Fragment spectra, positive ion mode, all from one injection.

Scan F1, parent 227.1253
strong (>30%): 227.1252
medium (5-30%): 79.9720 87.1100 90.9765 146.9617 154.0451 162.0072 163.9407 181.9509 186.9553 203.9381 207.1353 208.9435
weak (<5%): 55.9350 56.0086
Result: Ion formula C10H20NaO4+; adduct and structure open. This ion alone may not settle the call. RT = 108 s

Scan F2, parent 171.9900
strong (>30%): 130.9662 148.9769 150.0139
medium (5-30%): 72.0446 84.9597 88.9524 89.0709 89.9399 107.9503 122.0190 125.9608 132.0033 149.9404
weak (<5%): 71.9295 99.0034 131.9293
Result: Reads as iron adduct ion (FeC2H9N2O2Na+). RT = 126 s

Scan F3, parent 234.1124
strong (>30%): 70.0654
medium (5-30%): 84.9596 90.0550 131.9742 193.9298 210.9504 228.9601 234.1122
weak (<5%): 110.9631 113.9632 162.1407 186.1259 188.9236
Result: C13H16NO3+; most likely C13H15NO3 as [M+H]+. No structure assigned. RT = 64 s.
Peak formulas, by exact mass: 70.0654 C4H8N+ | 90.0550 C3H8NO2+ | 234.1122 precursor

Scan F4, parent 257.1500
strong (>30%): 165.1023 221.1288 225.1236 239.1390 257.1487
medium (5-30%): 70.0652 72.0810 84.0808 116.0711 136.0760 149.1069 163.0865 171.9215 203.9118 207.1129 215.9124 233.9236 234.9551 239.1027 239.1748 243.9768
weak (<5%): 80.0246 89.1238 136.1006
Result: C12H21N2O4+; most likely C12H20N2O4 as [M+H]+. No structure assigned. RT = 22 s.
Peak formulas, by exact mass: 70.0652 C4H8N+ | 72.0810 C4H10N+ | 84.0808 C5H10N+ | 116.0711 C5H10NO2+ | 136.0760 C8H10NO+ | 149.1069 C9H13N2+ | 163.0865 C9H11N2O+ | 165.1023 C9H13N2O+ | 207.1129 C11H15N2O2+ | 221.1288 C12H17N2O2+ | 225.1236 C11H17N2O3+ | 239.1390 C12H19N2O3+ | 257.1487 precursor

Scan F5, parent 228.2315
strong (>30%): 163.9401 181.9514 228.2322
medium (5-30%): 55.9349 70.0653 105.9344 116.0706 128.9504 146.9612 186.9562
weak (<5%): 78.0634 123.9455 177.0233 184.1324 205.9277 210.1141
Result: Likely inorganic or metal-containing ion. RT = 41 s

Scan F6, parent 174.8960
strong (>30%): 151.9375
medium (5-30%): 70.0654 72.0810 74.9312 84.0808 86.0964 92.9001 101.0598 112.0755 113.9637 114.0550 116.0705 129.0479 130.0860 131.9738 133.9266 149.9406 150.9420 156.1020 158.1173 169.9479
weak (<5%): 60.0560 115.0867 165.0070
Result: Unassigned. RT = 19 s

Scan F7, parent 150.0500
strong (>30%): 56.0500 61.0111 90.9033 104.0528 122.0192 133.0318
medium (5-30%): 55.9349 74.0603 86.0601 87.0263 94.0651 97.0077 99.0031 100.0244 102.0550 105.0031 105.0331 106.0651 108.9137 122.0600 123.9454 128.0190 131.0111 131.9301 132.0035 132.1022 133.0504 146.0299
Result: Precursor loses C2H4 to 122.0192. RT = 21 s

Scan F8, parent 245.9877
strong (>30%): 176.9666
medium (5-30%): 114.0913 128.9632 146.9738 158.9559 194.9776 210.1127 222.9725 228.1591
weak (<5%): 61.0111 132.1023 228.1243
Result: Likely inorganic or metal-containing ion. RT = 42 s

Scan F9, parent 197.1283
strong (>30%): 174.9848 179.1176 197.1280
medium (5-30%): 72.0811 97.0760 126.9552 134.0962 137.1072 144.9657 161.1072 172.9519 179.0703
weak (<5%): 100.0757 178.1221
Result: Ion formula C10H17N2O2+; adduct and structure open. RT = 35 s

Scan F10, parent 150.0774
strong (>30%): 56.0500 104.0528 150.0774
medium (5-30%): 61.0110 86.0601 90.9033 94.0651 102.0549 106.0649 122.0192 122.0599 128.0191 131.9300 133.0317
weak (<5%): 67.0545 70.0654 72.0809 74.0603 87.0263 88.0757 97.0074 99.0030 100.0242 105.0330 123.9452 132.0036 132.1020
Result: Ion formula probably C6H8N5+. RT = 20 s

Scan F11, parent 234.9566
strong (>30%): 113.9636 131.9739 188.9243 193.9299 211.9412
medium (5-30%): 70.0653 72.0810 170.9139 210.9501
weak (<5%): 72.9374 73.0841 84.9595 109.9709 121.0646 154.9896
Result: Likely inorganic or metal-containing ion. RT = 25 s

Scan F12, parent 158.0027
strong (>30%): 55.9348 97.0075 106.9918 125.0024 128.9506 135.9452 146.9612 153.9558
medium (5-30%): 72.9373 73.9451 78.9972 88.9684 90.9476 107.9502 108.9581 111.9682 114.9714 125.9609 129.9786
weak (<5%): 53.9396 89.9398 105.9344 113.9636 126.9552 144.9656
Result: Likely inorganic or metal-containing ion. RT = 83 s

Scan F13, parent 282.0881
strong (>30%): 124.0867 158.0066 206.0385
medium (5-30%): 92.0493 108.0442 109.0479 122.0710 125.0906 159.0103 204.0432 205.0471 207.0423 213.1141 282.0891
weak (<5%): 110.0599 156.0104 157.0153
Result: No annotation. RT = 135 s

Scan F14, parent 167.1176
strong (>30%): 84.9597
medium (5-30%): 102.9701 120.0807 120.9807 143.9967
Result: Ion formula C9H15N2O+; adduct and structure open. A better scan would help confirm this. Some main peaks are unassigned, so the spectrum may be mixed. RT = 51 s

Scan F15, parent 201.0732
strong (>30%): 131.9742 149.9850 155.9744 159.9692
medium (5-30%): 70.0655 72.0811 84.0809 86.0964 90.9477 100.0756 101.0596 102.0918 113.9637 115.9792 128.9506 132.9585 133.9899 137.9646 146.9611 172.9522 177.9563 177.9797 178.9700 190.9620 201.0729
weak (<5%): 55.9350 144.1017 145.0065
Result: No annotation. RT = 24 s

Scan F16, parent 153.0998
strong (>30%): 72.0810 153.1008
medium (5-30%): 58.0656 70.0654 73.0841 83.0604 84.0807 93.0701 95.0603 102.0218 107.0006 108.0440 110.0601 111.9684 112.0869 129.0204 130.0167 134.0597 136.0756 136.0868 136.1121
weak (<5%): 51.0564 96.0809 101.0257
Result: Ion formula C6H14N2NaO+; adduct and structure open. This ion alone may not settle the call. RT = 17 s

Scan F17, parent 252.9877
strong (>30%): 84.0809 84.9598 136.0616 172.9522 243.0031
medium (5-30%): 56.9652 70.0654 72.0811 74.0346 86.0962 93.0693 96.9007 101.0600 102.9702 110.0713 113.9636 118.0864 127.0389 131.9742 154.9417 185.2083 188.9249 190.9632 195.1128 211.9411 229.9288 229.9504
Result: Unknown. RT = 21 s

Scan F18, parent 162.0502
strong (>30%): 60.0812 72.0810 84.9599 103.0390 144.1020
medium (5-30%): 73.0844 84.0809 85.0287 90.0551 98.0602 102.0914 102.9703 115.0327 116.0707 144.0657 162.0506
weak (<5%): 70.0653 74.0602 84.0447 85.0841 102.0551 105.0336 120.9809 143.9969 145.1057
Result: Unassigned. RT = 17 s

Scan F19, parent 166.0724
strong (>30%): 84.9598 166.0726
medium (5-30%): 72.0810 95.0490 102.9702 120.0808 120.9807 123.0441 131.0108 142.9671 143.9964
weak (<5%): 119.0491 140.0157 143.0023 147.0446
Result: Ion formula probably C6H8N5O+. This spectrum alone may not be enough to confirm it. Some main peaks are unassigned, so the spectrum may be mixed. RT = 22 s

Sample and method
Organism: Homo sapiens
Mass spectrometer: Q Exactive
Time: 19:00 h
Extract: 80% methanol
Material: saliva
Data set: SEED - Saliva Dataset
